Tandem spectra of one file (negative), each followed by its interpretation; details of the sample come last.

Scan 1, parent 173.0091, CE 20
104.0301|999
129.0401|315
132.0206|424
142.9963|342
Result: Best ion formula, uncertain: C6H5O6-. A better scan would help confirm this. Much of the strong signal is not assigned to this ion. Observed at 16 s.

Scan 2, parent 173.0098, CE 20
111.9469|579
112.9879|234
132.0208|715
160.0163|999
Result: Best ion formula, uncertain: C6H5O6-. Much of the strong signal is not assigned to this ion. Observed at 17 s.

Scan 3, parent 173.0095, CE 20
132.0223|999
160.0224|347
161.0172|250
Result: Ion formula C6H5O6-; adduct and structure open. Much of the strong signal is not assigned to this ion. Observed at 18 s.

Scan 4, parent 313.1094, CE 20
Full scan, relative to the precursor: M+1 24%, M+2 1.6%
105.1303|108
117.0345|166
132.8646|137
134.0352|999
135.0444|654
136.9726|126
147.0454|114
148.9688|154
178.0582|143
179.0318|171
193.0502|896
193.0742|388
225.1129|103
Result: Ion formula C18H17O5-; adduct and structure open. A better scan would help confirm this. Much of the strong signal is not assigned to this ion. Observed at 21 s.

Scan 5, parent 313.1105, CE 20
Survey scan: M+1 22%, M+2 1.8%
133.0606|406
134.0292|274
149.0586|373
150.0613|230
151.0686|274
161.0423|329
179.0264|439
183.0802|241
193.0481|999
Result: Ion formula C18H17O5-; adduct and structure open. A better scan would help confirm this. Much of the strong signal is not assigned to this ion. Observed at 21 s.

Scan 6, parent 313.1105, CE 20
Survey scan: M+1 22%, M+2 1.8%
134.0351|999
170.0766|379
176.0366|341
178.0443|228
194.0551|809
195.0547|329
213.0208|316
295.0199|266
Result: Ion formula C18H17O5-; adduct and structure open. A better scan would help confirm this. Much of the strong signal is not assigned to this ion. Observed at 22 s.

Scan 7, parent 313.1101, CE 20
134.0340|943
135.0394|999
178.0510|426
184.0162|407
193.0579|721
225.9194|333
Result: Ion formula C18H17O5-; adduct and structure open. A better scan would help confirm this. Much of the strong signal is not assigned to this ion. Observed at 22 s.

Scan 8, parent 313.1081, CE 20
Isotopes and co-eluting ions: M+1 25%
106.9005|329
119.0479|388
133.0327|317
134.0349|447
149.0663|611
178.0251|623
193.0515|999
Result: Tentatively p-Hydroxyphenethyl trans-ferulate, COc1cc(C=CC(=O)OCCc2ccc(O)cc2)ccc1O or a related isomer (C18H18O5, [M-H]-). Much of the strong signal is not assigned to this ion. Observed at 23 s.

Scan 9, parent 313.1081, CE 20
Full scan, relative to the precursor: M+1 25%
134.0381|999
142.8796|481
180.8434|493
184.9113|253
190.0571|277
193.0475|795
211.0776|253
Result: Tentatively p-Hydroxyphenethyl trans-ferulate, COc1cc(C=CC(=O)OCCc2ccc(O)cc2)ccc1O or a related isomer (C18H18O5, [M-H]-). Much of the strong signal is not assigned to this ion. Observed at 23 s.

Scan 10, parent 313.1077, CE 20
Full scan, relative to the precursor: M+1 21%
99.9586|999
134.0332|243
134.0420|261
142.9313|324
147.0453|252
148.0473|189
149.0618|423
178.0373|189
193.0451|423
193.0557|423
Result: Ion C18H17O5-, likely [M-H]- of C18H18O5; structure open. Much of the strong signal is not assigned to this ion. Observed at 23 s.

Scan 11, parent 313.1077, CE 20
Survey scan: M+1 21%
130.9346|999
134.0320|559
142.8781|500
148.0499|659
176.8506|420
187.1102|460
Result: Ion formula C18H17O5-; adduct and structure open. A better scan would help confirm this. Much of the strong signal is not assigned to this ion. Observed at 23 s.

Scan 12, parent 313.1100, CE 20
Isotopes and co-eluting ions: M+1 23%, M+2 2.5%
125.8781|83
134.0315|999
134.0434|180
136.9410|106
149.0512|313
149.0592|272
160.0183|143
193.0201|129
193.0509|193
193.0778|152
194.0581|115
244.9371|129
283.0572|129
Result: Best ion formula, uncertain: C18H17O5-. Much of the strong signal is not assigned to this ion. Observed at 24 s.

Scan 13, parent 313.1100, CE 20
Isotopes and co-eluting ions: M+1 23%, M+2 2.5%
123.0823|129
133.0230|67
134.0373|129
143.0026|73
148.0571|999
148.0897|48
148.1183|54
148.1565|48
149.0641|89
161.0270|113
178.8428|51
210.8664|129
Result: Ion formula C18H17O5-; adduct and structure open. A better scan would help confirm this. Much of the strong signal is not assigned to this ion. Observed at 24 s.

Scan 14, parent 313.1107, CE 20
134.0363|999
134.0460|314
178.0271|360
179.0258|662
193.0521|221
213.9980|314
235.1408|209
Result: Best ion formula, uncertain: C18H17O5-. A better scan would help confirm this. Observed at 24 s.

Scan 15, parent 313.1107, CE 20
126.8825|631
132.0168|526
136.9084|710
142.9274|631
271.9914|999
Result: Best ion formula, uncertain: C18H17O5-. A better scan would help confirm this. Much of the strong signal is not assigned to this ion. Observed at 24 s.

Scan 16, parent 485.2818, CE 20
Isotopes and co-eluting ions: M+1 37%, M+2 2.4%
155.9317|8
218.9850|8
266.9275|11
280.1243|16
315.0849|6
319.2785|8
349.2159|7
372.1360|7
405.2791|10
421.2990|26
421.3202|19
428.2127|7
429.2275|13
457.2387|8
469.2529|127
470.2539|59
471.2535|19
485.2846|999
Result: [M-H]- of C29H43O4P; best candidate, uncertain: CC(C)(C)c1cc2c(c(C(C)(C)C)c1)OP(=O)(O)Oc1c(cc(C(C)(C)C)cc1C(C)(C)C)C2. A better scan would help confirm this. Observed at 106 s.
Assigned peaks: 485.2846 C29H42O4P- (precursor); 469.2529 C28H38O4P- (CH4 lost); 280.1243 C15H21O3P-•
Candidates for C29H43O4P [M-H]-, with the chance of each: CC(C)(C)c1cc2c(c(C(C)(C)C)c1)OP(=O)(O)Oc1c(cc(C(C)(C)C)cc1C(C)(C)C)C2 (0.58); none of these (0.42)

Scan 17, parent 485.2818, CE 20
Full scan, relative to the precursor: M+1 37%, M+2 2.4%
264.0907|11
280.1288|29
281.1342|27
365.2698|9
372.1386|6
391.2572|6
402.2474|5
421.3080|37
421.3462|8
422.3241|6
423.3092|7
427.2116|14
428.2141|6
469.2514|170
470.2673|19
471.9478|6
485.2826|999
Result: [M-H]- of C29H43O4P; best candidate, uncertain: CC(C)(C)c1cc2c(c(C(C)(C)C)c1)OP(=O)(O)Oc1c(cc(C(C)(C)C)cc1C(C)(C)C)C2. A better scan would help confirm this. Observed at 106 s.
Assigned peaks: 485.2826 C29H42O4P- (precursor); 469.2514 C28H38O4P- (CH4 lost)
Candidates for C29H43O4P [M-H]-, with the chance of each: CC(C)(C)c1cc2c(c(C(C)(C)C)c1)OP(=O)(O)Oc1c(cc(C(C)(C)C)cc1C(C)(C)C)C2 (0.58); none of these (0.42)

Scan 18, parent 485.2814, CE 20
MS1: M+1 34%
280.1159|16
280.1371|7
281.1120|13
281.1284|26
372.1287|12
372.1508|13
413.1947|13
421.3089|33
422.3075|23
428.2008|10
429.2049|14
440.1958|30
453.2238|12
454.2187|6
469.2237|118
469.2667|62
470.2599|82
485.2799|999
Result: Best ion formula, uncertain: C29H42O4P-. A better scan would help confirm this. Observed at 106 s.

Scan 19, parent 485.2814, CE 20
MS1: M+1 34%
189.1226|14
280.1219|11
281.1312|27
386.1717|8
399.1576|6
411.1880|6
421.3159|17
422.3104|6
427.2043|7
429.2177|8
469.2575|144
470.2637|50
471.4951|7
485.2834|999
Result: Best ion formula, uncertain: C29H42O4P-. A better scan would help confirm this. Observed at 106 s.

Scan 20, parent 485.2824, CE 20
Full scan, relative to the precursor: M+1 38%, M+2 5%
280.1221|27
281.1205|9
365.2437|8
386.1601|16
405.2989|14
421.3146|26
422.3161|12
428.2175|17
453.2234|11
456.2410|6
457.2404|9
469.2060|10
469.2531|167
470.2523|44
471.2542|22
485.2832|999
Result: [M-H]- of C29H43O4P; best candidate, uncertain: CC(C)(C)c1cc2c(c(C(C)(C)C)c1)OP(=O)(O)Oc1c(cc(C(C)(C)C)cc1C(C)(C)C)C2. A better scan would help confirm this. Observed at 107 s.
Assigned peaks: 485.2832 C29H42O4P- (precursor); 469.2531 C28H38O4P- (CH4 lost); 280.1221 C15H21O3P-•
Candidates for C29H43O4P [M-H]-, with the chance of each: CC(C)(C)c1cc2c(c(C(C)(C)C)c1)OP(=O)(O)Oc1c(cc(C(C)(C)C)cc1C(C)(C)C)C2 (0.58); none of these (0.42)

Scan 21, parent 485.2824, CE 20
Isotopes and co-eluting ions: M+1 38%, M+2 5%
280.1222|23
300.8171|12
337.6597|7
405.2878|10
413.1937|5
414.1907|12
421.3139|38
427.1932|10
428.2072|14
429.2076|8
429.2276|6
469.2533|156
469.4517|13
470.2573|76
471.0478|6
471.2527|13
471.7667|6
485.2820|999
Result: [M-H]- of C29H43O4P; best candidate, uncertain: CC(C)(C)c1cc2c(c(C(C)(C)C)c1)OP(=O)(O)Oc1c(cc(C(C)(C)C)cc1C(C)(C)C)C2. A better scan would help confirm this. Observed at 107 s.
Assigned peaks: 485.2820 C29H42O4P- (precursor); 469.2533 C28H38O4P- (CH4 lost); 280.1222 C15H21O3P-•
Candidates for C29H43O4P [M-H]-, with the chance of each: CC(C)(C)c1cc2c(c(C(C)(C)C)c1)OP(=O)(O)Oc1c(cc(C(C)(C)C)cc1C(C)(C)C)C2 (0.58); none of these (0.42)

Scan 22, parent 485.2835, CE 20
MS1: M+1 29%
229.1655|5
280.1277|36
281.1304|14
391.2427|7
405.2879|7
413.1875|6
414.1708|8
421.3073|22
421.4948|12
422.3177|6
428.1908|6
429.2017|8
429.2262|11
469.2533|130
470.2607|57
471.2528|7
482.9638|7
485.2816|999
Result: [M-H]- of C29H43O4P; best candidate, uncertain: CC(C)(C)c1cc2c(c(C(C)(C)C)c1)OP(=O)(O)Oc1c(cc(C(C)(C)C)cc1C(C)(C)C)C2. A better scan would help confirm this. Observed at 107 s.
Assigned peaks: 485.2816 C29H42O4P- (precursor); 470.2607 C28H39O4P-•; 469.2533 C28H38O4P- (CH4 lost); 413.1875 C24H30O4P- (C5H12 lost); 391.2427 C23H36O3P- (C6H6O lost)
Candidates for C29H43O4P [M-H]-, with the chance of each: CC(C)(C)c1cc2c(c(C(C)(C)C)c1)OP(=O)(O)Oc1c(cc(C(C)(C)C)cc1C(C)(C)C)C2 (0.58); none of these (0.42)

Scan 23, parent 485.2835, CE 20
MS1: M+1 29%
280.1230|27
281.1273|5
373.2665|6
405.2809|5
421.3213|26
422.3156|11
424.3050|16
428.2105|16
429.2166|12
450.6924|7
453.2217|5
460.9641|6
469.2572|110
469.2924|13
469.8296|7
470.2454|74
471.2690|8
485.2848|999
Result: Best ion formula, uncertain: C29H42O4P-. A better scan would help confirm this. Observed at 107 s.

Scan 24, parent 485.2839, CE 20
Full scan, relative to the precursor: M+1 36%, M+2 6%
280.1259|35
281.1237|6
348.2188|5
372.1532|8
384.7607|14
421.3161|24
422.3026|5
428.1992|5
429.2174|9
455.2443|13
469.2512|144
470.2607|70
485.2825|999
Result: [M-H]- of C29H43O4P; best candidate, uncertain: CC(C)(C)c1cc2c(c(C(C)(C)C)c1)OP(=O)(O)Oc1c(cc(C(C)(C)C)cc1C(C)(C)C)C2. A better scan would help confirm this. Observed at 108 s.
Assigned peaks: 485.2825 C29H42O4P- (precursor); 470.2607 C28H39O4P-•; 469.2512 C28H38O4P- (CH4 lost); 429.2174 C25H34O4P- (C4H8 lost)
Candidates for C29H43O4P [M-H]-, with the chance of each: CC(C)(C)c1cc2c(c(C(C)(C)C)c1)OP(=O)(O)Oc1c(cc(C(C)(C)C)cc1C(C)(C)C)C2 (0.58); none of these (0.42)

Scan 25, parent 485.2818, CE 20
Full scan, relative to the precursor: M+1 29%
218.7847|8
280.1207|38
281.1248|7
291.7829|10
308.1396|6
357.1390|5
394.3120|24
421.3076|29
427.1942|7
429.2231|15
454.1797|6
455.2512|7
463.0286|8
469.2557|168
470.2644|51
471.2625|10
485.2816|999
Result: Best ion formula, uncertain: C29H42O4P-. A better scan would help confirm this. Observed at 108 s.

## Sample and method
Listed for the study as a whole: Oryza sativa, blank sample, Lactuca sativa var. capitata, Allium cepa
Mass spectrometer: Waters Xevo G2 Q-Tof
Sample metadata: organism: Allium cepa; tissue: leaf, stem; growth med: soil (promix and vermiculite)
Dataset: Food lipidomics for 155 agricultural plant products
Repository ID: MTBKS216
